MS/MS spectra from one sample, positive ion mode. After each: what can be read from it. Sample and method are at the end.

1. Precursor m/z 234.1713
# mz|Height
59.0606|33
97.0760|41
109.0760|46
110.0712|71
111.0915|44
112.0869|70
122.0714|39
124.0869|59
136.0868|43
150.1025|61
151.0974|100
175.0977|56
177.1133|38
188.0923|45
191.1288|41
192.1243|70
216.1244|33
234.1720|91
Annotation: Neutral losses: C3H6 to 192.1243, C3H9N to 175.0977. Ranked ion formulas (unconfirmed): C12H20N5+ (91% of fragment height). If C12H20N5+: main product ions: 192.1243 C9H14N5+, 191.1288 C10H15N4+, 175.0977 C9H11N4+, 151.0974 C7H11N4+, 150.1025 C8H12N3+, 136.0868 C7H10N3+, 124.0869 C6H10N3+, 122.0714 C6H8N3+, 112.0869 C5H10N3+, 111.0915 C6H11N2+, 110.0712 C5H8N3+, 109.0760 C6H9N2+, 97.0760 C5H9N2+, 59.0606 C2H7N2+. It comes off at 11.6 min.

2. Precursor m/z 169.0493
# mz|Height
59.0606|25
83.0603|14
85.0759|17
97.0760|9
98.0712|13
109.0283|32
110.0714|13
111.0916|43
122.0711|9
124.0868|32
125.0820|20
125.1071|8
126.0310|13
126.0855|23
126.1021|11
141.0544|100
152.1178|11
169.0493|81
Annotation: C8H9O4+; most likely C8H8O4 as [M+H]+. No structure assigned. It comes off at 10.6 min.

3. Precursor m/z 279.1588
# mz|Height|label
57.0701|13|C4H9+
59.0605|4|
62.9820|3|
71.0856|5|C5H11+
81.0701|4|
87.0440|5|C4H7O2+
90.9766|23|
93.0697|4|
124.0866|3|
149.0232|100|C8H5O3+
150.0264|4|
151.0968|3|
167.0336|5|C8H7O4+
219.0570|5|
234.1469|3|
237.1656|3|
239.1022|13|
279.1606|12|C16H23O4+ (precursor)
Annotation: C16H23O4+; most likely C16H22O4 as [M+H]+. No structure assigned. It comes off at 12.1 min.
Possible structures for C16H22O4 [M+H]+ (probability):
  Octyl hydrogen phthalate, CCCCCCCCOC(=O)c1ccccc1C(=O)O, p=25%
  Diisobutyl phthalate, CC(C)COC(=O)c1ccccc1C(=O)OCC(C)C, p=11%
  MEHP, CCCCC(CC)COC(=O)c1ccccc1C(=O)O, p=9%
  Dibutyl phthalate, CCCCOC(=O)c1ccccc1C(=O)OCCCC, p=6%
  something else, p=49%

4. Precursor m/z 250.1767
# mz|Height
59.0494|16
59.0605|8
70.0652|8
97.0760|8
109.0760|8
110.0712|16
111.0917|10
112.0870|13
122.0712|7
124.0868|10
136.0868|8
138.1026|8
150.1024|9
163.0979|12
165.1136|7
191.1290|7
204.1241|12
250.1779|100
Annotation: Tentative composition C13H25NNaO2+. This ion alone may not settle the call. It comes off at 10.2 min.

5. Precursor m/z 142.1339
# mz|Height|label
56.0497|33|C3H6N+
59.0606|44|C2H7N2+
70.0651|23|C4H8N+
72.0807|12|C4H10N+
83.0602|21|C4H7N2+
84.0807|61|C5H10N+
97.0759|35|C5H9N2+
98.0713|19|C4H8N3+
98.0962|11|C6H12N+
99.0916|21|C5H11N2+
100.0504|100|
100.0868|38|C4H10N3+
101.0708|16|
111.0915|26|C6H11N2+
112.0870|21|C5H10N3+
118.9672|29|
125.1071|53|C7H13N2+
142.1335|66|C7H16N3+ (precursor)
Annotation: The ion is C7H16N3+. It comes off at 11.9 min.

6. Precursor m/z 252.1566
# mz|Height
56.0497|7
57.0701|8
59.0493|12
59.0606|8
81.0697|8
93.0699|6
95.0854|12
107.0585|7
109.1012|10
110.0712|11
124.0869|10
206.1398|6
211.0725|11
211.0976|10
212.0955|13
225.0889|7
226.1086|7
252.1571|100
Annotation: By mass alone: 109.1012 C8H13+, 95.0854 C7H11+, 81.0697 C6H9+, 59.0606 C2H7N2+, 59.0493 C3H7O+, 57.0701 C4H9+, 56.0497 C3H6N+. It comes off at 11.4 min.

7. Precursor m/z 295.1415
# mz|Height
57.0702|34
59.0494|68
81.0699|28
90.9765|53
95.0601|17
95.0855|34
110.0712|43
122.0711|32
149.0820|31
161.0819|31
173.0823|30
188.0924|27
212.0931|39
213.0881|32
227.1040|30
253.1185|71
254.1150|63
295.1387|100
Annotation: By mass alone: 173.0823 C9H9N4+, 161.0819 C8H9N4+, 149.0820 C7H9N4+, 122.0711 C6H8N3+, 110.0712 C5H8N3+, 95.0855 C7H11+, 95.0601 C5H7N2+, 81.0699 C6H9+, 59.0494 C3H7O+, 57.0702 C4H9+. Possible markers: 110.0712 (histidine immonium). It comes off at 11.1 min.

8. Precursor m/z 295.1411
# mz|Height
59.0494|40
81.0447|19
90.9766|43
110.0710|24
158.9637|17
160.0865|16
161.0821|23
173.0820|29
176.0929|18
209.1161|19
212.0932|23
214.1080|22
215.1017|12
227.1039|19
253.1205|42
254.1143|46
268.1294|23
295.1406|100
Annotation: Neutral losses: HCN to 268.1294. By mass alone: 173.0820 C9H9N4+, 161.0821 C8H9N4+, 160.0865 C9H10N3+, 110.0710 C5H8N3+, 81.0447 C4H5N2+, 59.0494 C3H7O+. Possible markers: 110.0710 (histidine immonium). It comes off at 11.9 min.

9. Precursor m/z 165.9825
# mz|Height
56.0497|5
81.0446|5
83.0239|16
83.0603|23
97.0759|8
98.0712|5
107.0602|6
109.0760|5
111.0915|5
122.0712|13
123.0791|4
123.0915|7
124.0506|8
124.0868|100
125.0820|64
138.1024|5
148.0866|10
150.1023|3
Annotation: Unknown. It comes off at 10.4 min.

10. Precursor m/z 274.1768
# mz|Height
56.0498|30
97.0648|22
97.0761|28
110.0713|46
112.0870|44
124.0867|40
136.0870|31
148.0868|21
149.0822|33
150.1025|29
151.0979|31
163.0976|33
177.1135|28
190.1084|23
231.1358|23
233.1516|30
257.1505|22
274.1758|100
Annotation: Neutral losses: NH3 to 257.1505. By mass alone: 163.0976 C8H11N4+, 151.0979 C7H11N4+, 149.0822 C7H9N4+, 124.0867 C6H10N3+, 112.0870 C5H10N3+, 110.0713 C5H8N3+, 97.0761 C5H9N2+, 97.0648 C6H9O+, 56.0498 C3H6N+. Possible markers: 110.0713 (histidine immonium). Ranked ion formulas (unconfirmed): C13H20N7+ (91% of fragment height). It comes off at 10.4 min.

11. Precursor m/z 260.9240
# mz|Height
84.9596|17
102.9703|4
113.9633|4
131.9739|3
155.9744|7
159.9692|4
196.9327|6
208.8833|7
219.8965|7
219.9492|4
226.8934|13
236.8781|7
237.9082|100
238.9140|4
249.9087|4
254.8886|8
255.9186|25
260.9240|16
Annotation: Likely inorganic or metal-containing ion. It comes off at 12.4 min.

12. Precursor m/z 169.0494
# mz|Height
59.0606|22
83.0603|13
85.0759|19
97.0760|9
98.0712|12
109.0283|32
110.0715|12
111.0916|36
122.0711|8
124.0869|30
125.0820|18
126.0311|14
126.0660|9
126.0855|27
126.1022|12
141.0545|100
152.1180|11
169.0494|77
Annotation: C8H9O4+; most likely C8H8O4 as [M+H]+. No structure assigned. It comes off at 11.3 min.

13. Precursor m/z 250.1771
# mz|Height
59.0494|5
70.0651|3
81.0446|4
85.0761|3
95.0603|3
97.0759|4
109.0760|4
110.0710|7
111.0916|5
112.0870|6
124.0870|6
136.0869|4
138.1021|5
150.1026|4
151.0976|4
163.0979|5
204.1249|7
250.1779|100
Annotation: By mass alone: 163.0979 C8H11N4+, 151.0976 C7H11N4+, 85.0761 C4H9N2+, 70.0651 C4H8N+, 59.0494 C3H7O+. Possible markers: 70.0651 (proline immonium). It comes off at 12.0 min.

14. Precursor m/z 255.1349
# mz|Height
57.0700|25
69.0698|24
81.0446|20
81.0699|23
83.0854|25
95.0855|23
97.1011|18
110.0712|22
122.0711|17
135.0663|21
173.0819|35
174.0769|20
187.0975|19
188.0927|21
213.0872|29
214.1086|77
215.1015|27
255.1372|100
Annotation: Neutral losses: C3H6 to 213.0872. By mass alone: 174.0769 C8H8N5+, 173.0819 C9H9N4+, 135.0663 C6H7N4+, 122.0711 C6H8N3+, 97.1011 C7H13+, 95.0855 C7H11+, 83.0854 C6H11+, 81.0699 C6H9+, 81.0446 C4H5N2+, 69.0698 C5H9+, 57.0700 C4H9+. It comes off at 12.0 min.

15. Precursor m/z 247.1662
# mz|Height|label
110.0713|6|C5H8N3+
112.0870|8|C5H10N3+
124.0869|100|C6H10N3+
136.0868|6|C7H10N3+
137.0821|28|C6H9N4+
148.0869|6|C8H10N3+
161.0820|48|C8H9N4+
163.0976|7|C8H11N4+
165.0771|7|
165.1132|6|C8H13N4+
179.0926|46|
189.1134|7|C10H13N4+
202.1090|8|C10H12N5+
205.1198|10|C9H13N6+
206.1396|7|C10H16N5+
207.0876|7|
220.1192|14|
247.1667|19|C12H19N6+ (precursor)
Annotation: Tentative composition C12H19N6+. This ion alone may not settle the call. It comes off at 11.7 min.

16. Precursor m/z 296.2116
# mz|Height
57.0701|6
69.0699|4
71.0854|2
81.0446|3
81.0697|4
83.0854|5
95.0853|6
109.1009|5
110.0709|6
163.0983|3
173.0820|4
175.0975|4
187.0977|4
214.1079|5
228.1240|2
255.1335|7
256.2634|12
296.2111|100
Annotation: By mass alone: 110.0709 C5H8N3+, 109.1009 C8H13+, 95.0853 C7H11+, 83.0854 C6H11+, 81.0697 C6H9+, 81.0446 C4H5N2+, 71.0854 C5H11+, 69.0699 C5H9+, 57.0701 C4H9+. Possible markers: 110.0709 (histidine immonium). It comes off at 11.5 min.

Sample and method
Source given for the study: built environment
Acquired on: Q Exactive
Preparation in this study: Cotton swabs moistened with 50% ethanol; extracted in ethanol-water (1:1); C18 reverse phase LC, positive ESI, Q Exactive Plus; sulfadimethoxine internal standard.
Surface location: water_fountain
Material: plastic surface swab
Extract: 50% ethanol
Setting: research building
Method: C18 positive ESI Q Exactive Plus
Dataset: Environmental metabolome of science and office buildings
